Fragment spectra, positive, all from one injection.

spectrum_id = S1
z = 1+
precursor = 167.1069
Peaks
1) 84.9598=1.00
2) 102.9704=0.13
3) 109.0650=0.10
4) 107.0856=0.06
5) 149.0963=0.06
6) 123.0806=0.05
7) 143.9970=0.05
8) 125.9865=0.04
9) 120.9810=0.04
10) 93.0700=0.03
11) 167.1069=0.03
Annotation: Ion C10H15O2+, likely [M+H]+ of C10H14O2; structure open. Some main peaks are unassigned, so the spectrum may be mixed. tR 145 s.

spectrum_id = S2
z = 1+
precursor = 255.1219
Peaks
1) 255.1210=1.00 C11H20NaO5+ (precursor)
2) 239.0914=0.29
3) 237.1123=0.21
4) 99.0442=0.15 C5H7O2+
5) 221.0813=0.15
6) 219.1021=0.13
7) 109.0651=0.12 C7H9O+
8) 219.1381=0.10
9) 210.1129=0.09
10) 220.1337=0.09
11) 81.0701=0.08 C6H9+
12) 237.1486=0.08
13) 193.0864=0.08
14) 125.0600=0.08 C7H9O2+
15) 191.1074=0.08
16) 107.0859=0.08 C8H11+
17) 111.0808=0.07 C7H11O+
18) 135.0809=0.07 C9H11O+
19) 89.0598=0.07 C4H9O2+
20) 221.1179=0.07
21) 195.1021=0.07 C11H15O3+
22) 177.0912=0.07 C11H13O2+
23) 151.0759=0.07 C9H11O2+
24) 95.0857=0.06 C7H11+
25) 140.0712=0.06
26) 179.1074=0.06 C11H15O2+
27) 121.0652=0.06 C8H9O+
28) 79.0545=0.06 C6H7+
29) 167.0706=0.06 C9H11O3+
30) 139.0758=0.06 C8H11O2+
31) 95.0493=0.06 C6H7O+
32) 105.0701=0.05 C8H9+
33) 137.0968=0.05 C9H13O+
34) 137.0602=0.05 C8H9O2+
35) 83.0494=0.05 C5H7O+
36) 163.0758=0.05 C10H11O2+
Annotation: Tentative composition C11H20NaO5+. This spectrum alone may not be enough to confirm it. Confidence 0.56. tR 145 s.

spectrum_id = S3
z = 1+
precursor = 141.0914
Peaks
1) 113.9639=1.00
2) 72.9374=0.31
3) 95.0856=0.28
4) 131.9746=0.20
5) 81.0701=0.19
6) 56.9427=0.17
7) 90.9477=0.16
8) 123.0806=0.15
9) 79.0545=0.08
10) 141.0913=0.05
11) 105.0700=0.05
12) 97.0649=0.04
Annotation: Ion C8H13O2+, likely [M+H]+ of C8H12O2; structure open. Some main peaks are unassigned, so the spectrum may be mixed. tR 148 s.

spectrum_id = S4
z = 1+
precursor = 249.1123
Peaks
1) 249.1120=1.00 C14H17O4+ (precursor)
2) 148.1123=0.37
3) 159.0806=0.22 C11H11O+
4) 213.1125=0.21
5) 209.0786=0.20
6) 187.0758=0.19 C12H11O2+
7) 131.0858=0.18 C10H11+
8) 177.0915=0.13 C11H13O2+
9) 101.0598=0.12 C5H9O2+
10) 232.0964=0.12
11) 231.1019=0.12 C14H15O3+
12) 189.0915=0.11 C12H13O2+
13) 107.0855=0.10 C8H11+
14) 149.0962=0.10 C10H13O+
15) 161.0963=0.10 C11H13O+
16) 55.0547=0.09 C4H7+
17) 109.0649=0.09 C7H9O+
18) 167.1068=0.09 C10H15O2+
19) 195.1019=0.08 C11H15O3+
20) 99.0441=0.08 C5H7O2+
21) 155.1069=0.08
22) 129.0702=0.08 C10H9+
23) 93.0699=0.07 C7H9+
24) 157.0648=0.07 C11H9O+
25) 204.1023=0.07
26) 204.0782=0.07 C12H12O3+•
27) 83.0492=0.07 C5H7O+
28) 135.0806=0.06 C9H11O+
29) 123.0806=0.06 C8H11O+
30) 145.0650=0.06 C10H9O+
31) 149.1154=0.06
32) 95.0492=0.05 C6H7O+
33) 150.0998=0.05
34) 160.0842=0.05
35) 173.0961=0.05 C12H13O+
36) 191.1069=0.05 C12H15O2+
Annotation: The ion is C14H17O4+. Confidence 1.00. tR 149 s.

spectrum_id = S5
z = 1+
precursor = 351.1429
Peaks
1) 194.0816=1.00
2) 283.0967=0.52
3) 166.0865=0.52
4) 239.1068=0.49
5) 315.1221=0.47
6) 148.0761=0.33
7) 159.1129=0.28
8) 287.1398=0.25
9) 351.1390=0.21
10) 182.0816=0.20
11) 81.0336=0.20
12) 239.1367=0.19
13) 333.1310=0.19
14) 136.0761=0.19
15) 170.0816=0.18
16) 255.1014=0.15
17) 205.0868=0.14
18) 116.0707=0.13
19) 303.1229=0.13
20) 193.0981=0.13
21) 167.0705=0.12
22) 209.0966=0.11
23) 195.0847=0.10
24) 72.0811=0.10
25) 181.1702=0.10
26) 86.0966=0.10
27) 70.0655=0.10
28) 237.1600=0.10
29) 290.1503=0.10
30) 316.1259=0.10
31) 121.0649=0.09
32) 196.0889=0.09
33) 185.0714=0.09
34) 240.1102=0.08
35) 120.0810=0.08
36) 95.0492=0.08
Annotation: Mass differences fit 2 H2O to 315.1221. Low-mass fragments fit 170.0816 C8H12NO3+, 136.0761 C8H10NO+, 120.0810 C8H10N+, 116.0707 C5H10NO2+, 86.0966 C5H12N+, 72.0811 C4H10N+, 70.0655 C4H8N+. Possible markers: 136.0761 (tyrosine immonium). No confident formula. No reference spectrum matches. tR 149 s.

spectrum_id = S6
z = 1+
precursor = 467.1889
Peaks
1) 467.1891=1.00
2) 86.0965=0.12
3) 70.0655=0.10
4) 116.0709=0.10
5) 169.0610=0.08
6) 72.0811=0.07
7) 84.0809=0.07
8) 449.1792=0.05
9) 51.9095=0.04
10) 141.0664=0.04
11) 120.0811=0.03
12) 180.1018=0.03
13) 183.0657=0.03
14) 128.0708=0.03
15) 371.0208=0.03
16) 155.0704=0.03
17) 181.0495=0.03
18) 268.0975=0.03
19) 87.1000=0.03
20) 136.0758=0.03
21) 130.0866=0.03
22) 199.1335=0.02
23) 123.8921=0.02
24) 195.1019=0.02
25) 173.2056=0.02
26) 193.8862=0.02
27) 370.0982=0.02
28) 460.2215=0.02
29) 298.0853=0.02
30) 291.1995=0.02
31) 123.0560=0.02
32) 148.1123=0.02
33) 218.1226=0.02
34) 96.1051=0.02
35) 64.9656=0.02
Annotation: Mass differences fit H2O to 449.1792. Tentative formulas, best first: C18H31N2O12+, score 0.56; C19H27N6O8+, score 0.09. If right, neutral C18H30N2O12, [M+H]+. Under C18H31N2O12+: fragment formulas: 449.1792 C18H29N2O11+, 370.0982 C12H20NO12+, 199.1335 C11H19O3+, 195.1019 C11H15O3+, 183.0657 C9H11O4+, 181.0495 C9H9O4+, 180.1018 C10H14NO2+, 169.0610 C7H9N2O3+, 155.0704 C8H11O3+, 148.1123 C10H14N+, 141.0664 C6H9N2O2+, 136.0758 C8H10NO+, 130.0866 C6H12NO2+, 128.0708 C6H10NO2+, 123.0560 C6H7N2O+, 120.0811 C8H10N+, 116.0709 C5H10NO2+, 86.0965 C5H12N+, 84.0809 C5H10N+, 72.0811 C4H10N+, 70.0655 C4H8N+. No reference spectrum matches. tR 150 s.

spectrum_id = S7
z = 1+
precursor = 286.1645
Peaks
1) 172.0606=1.00 C7H10NO4+
2) 99.0442=0.33 C5H7O2+
3) 95.0492=0.24 C6H7O+
4) 125.0600=0.23 C7H9O2+
5) 251.1279=0.23 C14H19O4+
6) 229.0971=0.22
7) 116.0709=0.21
8) 109.0650=0.21 C7H9O+
9) 253.1073=0.19
10) 209.1177=0.19 C12H17O3+
11) 141.0914=0.18 C8H13O2+
12) 144.0658=0.18
13) 81.0701=0.18 C6H9+
14) 191.1069=0.17 C12H15O2+
15) 123.0807=0.17 C8H11O+
16) 149.0961=0.17 C10H13O+
17) 153.0912=0.17 C9H13O2+
18) 269.1862=0.17
19) 139.0756=0.17 C8H11O2+
20) 169.0862=0.16 C9H13O3+
21) 70.0655=0.15
22) 140.0710=0.15
23) 100.0758=0.15
24) 95.0855=0.15 C7H11+
25) 93.0700=0.15 C7H9+
26) 101.0598=0.14 C5H9O2+
27) 111.0807=0.14 C7H11O+
28) 151.0756=0.14 C9H11O2+
29) 145.1015=0.13 C11H13+
30) 127.0757=0.13 C7H11O2+
31) 71.0494=0.13 C4H7O+
32) 207.1384=0.12 C13H19O2+
33) 235.1328=0.12
34) 111.0441=0.12 C6H7O2+
35) 268.1542=0.11 C14H22NO4+
36) 193.0858=0.11 C11H13O3+
Annotation: Tentative composition C14H24NO5+. Confidence 0.75. tR 151 s.

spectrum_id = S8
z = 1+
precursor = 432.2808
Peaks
1) 89.0598=1.00 C4H9O2+
2) 133.0862=0.59 C6H13O3+
3) 177.1124=0.14 C8H17O4+
4) 415.2539=0.11 C18H39O10+
5) 87.0442=0.05 C4H7O2+
6) 90.0631=0.04
7) 134.0895=0.04
Annotation: Likely Nonaethylene glycol, OCCOCCOCCOCCOCCOCCOCCOCCOCCO (C18H38O10, [M+NH4]+). Confidence 0.88. tR 151 s.
Structure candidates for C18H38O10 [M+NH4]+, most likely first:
Nonaethylene glycol, OCCOCCOCCOCCOCCOCCOCCOCCOCCO 88%
something else 12%

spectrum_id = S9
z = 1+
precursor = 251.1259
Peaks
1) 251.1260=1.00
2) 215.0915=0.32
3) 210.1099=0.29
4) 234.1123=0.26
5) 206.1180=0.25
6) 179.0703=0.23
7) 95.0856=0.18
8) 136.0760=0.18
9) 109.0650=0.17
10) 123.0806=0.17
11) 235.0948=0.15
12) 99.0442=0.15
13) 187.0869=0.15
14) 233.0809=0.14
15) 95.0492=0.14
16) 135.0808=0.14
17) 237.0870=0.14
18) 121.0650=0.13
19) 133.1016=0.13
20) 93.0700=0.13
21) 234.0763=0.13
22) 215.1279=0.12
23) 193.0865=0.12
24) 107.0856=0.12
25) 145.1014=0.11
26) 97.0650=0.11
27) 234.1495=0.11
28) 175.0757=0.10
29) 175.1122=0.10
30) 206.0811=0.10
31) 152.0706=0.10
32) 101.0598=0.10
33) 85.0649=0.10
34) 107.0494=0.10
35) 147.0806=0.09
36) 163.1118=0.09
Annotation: The ion is C12H20NaO4+. This ion alone may not settle the call. tR 152 s.

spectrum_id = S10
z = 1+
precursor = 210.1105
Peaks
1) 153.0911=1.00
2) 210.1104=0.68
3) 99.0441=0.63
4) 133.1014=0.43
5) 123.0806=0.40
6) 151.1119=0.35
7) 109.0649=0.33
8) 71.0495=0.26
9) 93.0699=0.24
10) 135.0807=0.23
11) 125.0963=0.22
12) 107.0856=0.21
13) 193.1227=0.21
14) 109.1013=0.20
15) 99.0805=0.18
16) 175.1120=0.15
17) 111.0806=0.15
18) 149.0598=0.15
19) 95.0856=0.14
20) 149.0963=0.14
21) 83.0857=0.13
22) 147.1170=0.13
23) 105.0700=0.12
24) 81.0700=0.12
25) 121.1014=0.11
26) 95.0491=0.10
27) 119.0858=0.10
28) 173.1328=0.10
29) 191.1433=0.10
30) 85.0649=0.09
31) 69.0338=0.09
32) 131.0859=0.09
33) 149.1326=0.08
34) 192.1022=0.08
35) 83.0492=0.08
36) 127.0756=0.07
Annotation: Low-mass fragments fit 127.0756 C7H11O2+, 125.0963 C8H13O+, 109.1013 C8H13+, 95.0856 C7H11+, 83.0857 C6H11+, 81.0700 C6H9+, 71.0495 C4H7O+, 69.0338 C4H5O+. No confident formula. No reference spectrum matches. tR 153 s.

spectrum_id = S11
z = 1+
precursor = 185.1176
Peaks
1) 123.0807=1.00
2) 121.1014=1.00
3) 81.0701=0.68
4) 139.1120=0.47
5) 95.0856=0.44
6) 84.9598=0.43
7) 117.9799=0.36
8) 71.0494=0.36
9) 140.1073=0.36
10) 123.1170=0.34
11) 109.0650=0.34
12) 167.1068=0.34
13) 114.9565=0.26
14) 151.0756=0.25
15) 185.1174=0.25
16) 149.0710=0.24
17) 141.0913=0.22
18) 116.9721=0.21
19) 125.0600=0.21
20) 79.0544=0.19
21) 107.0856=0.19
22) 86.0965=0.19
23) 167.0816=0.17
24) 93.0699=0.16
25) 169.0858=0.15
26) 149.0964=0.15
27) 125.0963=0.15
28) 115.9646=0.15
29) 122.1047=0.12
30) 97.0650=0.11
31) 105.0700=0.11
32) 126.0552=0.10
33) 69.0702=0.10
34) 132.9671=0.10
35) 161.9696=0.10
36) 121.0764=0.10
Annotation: Mass differences fit H2O to 167.1068, 2 H2O to 149.0964, CH2O2 to 139.1120, CH2O2 + H2O to 121.1014. Low-mass fragments fit 141.0913 C8H13O2+, 140.1073 C8H14NO+, 139.1120 C9H15O+, 126.0552 C6H8NO2+, 125.0600 C7H9O2+, 123.1170 C9H15+, 121.1014 C9H13+, 107.0856 C8H11+, 97.0650 C6H9O+, 95.0856 C7H11+, 93.0699 C7H9+, 81.0701 C6H9+, 79.0544 C6H7+, 71.0494 C4H7O+, 69.0702 C5H9+. No confident formula. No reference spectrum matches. tR 153 s.

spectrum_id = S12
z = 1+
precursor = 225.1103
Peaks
1) 225.1099=1.00 C10H18NaO4+ (precursor)
2) 123.0806=0.77 C8H11O+
3) 99.0441=0.67 C5H7O2+
4) 149.0963=0.51 C10H13O+
5) 121.1014=0.38 C9H13+
6) 119.0858=0.35 C9H11+
7) 93.0700=0.34 C7H9+
8) 107.0857=0.33 C8H11+
9) 209.1539=0.32
10) 207.1382=0.30
11) 151.1120=0.26 C10H15O+
12) 133.1014=0.26 C10H13+
13) 109.1013=0.25 C8H13+
14) 109.0650=0.25 C7H9O+
15) 161.1325=0.23
16) 125.0963=0.23 C8H13O+
17) 141.0913=0.23 C8H13O2+
18) 121.0650=0.23 C8H9O+
19) 71.0494=0.22 C4H7O+
20) 105.0700=0.20 C8H9+
21) 165.0548=0.20
22) 143.1069=0.18 C8H15O2+
23) 139.0757=0.18 C8H11O2+
24) 167.1068=0.17 C10H15O2+
25) 165.1276=0.17
26) 95.0855=0.16 C7H11+
27) 111.0806=0.16 C7H11O+
28) 189.1275=0.16
29) 97.0649=0.15 C6H9O+
30) 127.0756=0.15 C7H11O2+
31) 161.0962=0.15
32) 135.0808=0.15 C9H11O+
33) 173.1327=0.14
34) 153.0911=0.14 C9H13O2+
35) 85.0649=0.14 C5H9O+
36) 81.0700=0.14 C6H9+
Annotation: Tentative composition C10H18NaO4+. This spectrum alone may not be enough to confirm it. Confidence 0.67. tR 153 s.

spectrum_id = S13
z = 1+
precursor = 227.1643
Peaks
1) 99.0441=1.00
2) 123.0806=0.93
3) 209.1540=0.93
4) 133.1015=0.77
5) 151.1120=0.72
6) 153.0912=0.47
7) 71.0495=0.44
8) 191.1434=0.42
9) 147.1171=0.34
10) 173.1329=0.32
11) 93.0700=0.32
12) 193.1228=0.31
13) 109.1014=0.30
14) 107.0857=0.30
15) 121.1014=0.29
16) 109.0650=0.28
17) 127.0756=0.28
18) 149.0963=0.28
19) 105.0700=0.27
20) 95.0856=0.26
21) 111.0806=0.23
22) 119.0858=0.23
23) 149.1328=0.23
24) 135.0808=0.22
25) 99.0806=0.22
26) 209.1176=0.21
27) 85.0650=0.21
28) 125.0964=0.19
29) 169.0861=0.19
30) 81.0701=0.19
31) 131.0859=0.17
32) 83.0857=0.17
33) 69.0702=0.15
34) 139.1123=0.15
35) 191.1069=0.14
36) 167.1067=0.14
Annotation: Mass differences fit H2O to 209.1540, 2 H2O to 191.1434, 3 H2O to 173.1329. Low-mass fragments fit 149.1328 C11H17+, 139.1123 C9H15O+, 127.0756 C7H11O2+, 125.0964 C8H13O+, 121.1014 C9H13+, 109.1014 C8H13+, 107.0857 C8H11+, 95.0856 C7H11+, 93.0700 C7H9+, 85.0650 C5H9O+, 83.0857 C6H11+, 81.0701 C6H9+, 71.0495 C4H7O+, 69.0702 C5H9+. No confident formula. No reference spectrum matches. tR 153 s.

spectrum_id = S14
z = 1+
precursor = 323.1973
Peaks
1) 323.1967=1.00 C17H27N2O4+ (precursor)
2) 181.0974=0.70 C9H13N2O2+
3) 130.0865=0.24 C6H12NO2+
4) 84.0809=0.21 C5H10N+
5) 121.1013=0.11 C9H13+
6) 163.0867=0.09 C9H11N2O+
7) 180.1019=0.07 C10H14NO2+
8) 101.0598=0.07 C5H9O2+
9) 167.1067=0.07 C10H15O2+
10) 149.0960=0.06 C10H13O+
11) 96.0444=0.06 C5H6NO+
12) 211.1056=0.06
13) 136.0760=0.06 C8H10NO+
14) 225.1230=0.06 C11H17N2O3+
15) 86.0966=0.05 C5H12N+
16) 99.0440=0.05 C5H7O2+
17) 55.0547=0.05 C4H7+
18) 185.1173=0.05 C10H17O3+
19) 93.0700=0.05 C7H9+
20) 182.1010=0.04
21) 126.0915=0.04 C7H12NO+
22) 99.0805=0.04 C6H11O+
23) 305.1587=0.04
24) 205.1339=0.04 C12H17N2O+
25) 81.0700=0.03 C6H9+
26) 166.0866=0.03 C9H12NO2+
27) 137.0792=0.03
28) 81.0337=0.03 C5H5O+
29) 97.0648=0.03 C6H9O+
30) 228.1597=0.03 C12H22NO3+
31) 67.0546=0.03 C5H7+
32) 146.0927=0.03
33) 109.0650=0.03 C7H9O+
34) 305.1367=0.03
35) 142.0502=0.03 C6H8NO3+
36) 124.0760=0.03 C7H10NO+
Annotation: Tentative composition C17H27N2O4+. Confidence 0.60. tR 154 s.

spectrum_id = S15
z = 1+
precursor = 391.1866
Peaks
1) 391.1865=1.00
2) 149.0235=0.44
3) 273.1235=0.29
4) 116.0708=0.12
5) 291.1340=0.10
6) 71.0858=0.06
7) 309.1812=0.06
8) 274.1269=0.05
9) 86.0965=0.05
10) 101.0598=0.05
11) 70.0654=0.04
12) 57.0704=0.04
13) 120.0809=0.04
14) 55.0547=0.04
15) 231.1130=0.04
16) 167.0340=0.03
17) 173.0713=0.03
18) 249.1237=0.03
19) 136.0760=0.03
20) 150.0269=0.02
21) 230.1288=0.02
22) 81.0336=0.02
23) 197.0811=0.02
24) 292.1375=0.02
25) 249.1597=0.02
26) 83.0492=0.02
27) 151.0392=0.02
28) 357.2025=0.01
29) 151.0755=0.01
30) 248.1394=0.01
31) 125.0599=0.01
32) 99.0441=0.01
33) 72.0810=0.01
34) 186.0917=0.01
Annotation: Tentative formulas, best first: C20H27N2O6+, score 0.59. Under C20H27N2O6+: fragment formulas: 309.1812 C16H25N2O4+, 291.1340 C15H19N2O4+, 273.1235 C15H17N2O3+, 249.1237 C13H17N2O3+, 231.1130 C13H15N2O2+, 197.0811 C10H13O4+, 173.0713 C10H9N2O+, 167.0340 C8H7O4+, 149.0235 C8H5O3+, 136.0760 C8H10NO+, 120.0809 C8H10N+, 116.0708 C5H10NO2+, 101.0598 C5H9O2+, 86.0965 C5H12N+, 81.0336 C5H5O+, 71.0858 C5H11+, 70.0654 C4H8N+, 57.0704 C4H9+, 55.0547 C4H7+. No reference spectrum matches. tR 154 s.

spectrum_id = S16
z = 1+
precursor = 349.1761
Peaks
1) 349.1760=1.00 C18H25N2O5+ (precursor)
2) 249.1235=0.28 C13H17N2O3+
3) 55.0547=0.04 C4H7+
4) 101.0598=0.04 C5H9O2+
5) 250.1269=0.04
6) 149.0711=0.02 C8H9N2O+
7) 83.0493=0.01 C5H7O+
8) 116.0707=0.01 C5H10NO2+
9) 209.1176=0.01
Annotation: Ion C18H25N2O5+, likely [M+H]+ of C18H24N2O5; structure open. A better scan would help confirm this. Confidence 0.77. tR 154 s.

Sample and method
Organism: Homo sapiens
MS platform: Q Exactive
Study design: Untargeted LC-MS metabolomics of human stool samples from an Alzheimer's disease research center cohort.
This injection: material: stool
Title: U19 Stanford ADRC Samples
